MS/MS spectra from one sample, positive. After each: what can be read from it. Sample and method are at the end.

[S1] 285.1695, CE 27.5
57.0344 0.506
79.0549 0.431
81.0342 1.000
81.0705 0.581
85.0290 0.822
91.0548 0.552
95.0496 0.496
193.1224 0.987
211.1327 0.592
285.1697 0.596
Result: C15H25O5+; most likely C15H24O5 as [M+H]+. No structure assigned. Likely class: Fatty Acyls. Estimated probability 0.73.
Assigned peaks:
57.0344: C3H5O+
79.0549: C6H7+
81.0342: C5H5O+
81.0705: C6H9+
85.0290: C4H5O2+
91.0548: C7H7+ loss of C8H18O5
95.0496: C6H7O+ loss of C9H18O4
193.1224: C12H17O2+ loss of C3H8O3
211.1327: C12H19O3+ loss of C3H6O2
285.1697: C15H25O5+ precursor
Chance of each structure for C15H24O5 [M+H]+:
O=C(CCCCCCCc1ccco1)OCC(O)CO (in silico) (11%)
CCC=CCC1C(=O)CCC1CC(=O)OCC(O)CO (10%)
none of these (79%)

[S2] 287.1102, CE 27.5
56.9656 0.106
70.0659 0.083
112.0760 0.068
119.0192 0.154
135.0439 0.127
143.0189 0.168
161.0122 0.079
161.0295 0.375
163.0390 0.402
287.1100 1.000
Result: Small ions: 112.0760 C6H10NO+. No formula scored well. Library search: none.

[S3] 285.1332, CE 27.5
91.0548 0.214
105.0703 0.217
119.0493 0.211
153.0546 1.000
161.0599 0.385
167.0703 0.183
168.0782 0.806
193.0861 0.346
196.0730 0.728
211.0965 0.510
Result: C14H21O6+; most likely C14H20O6 as [M+H]+. No structure assigned. Estimated probability 0.90.
Assigned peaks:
91.0548: C7H7+ loss of C7H14O6
105.0703: C8H9+ loss of C6H12O6
119.0493: C8H7O+ loss of C6H14O5
153.0546: C8H9O3+ loss of C6H12O3
167.0703: C9H11O3+ loss of C5H10O3
168.0782: C9H12O3+•
193.0861: C11H13O3+ loss of C3H8O3
196.0730: C10H12O4+•
211.0965: C11H15O4+ loss of C3H6O2

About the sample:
Study organism: Lonicera japonica
MS platform: Q Exactive
Dataset: Reference metabolome of Lonicera japonica, several tissues, redundant spectra removed
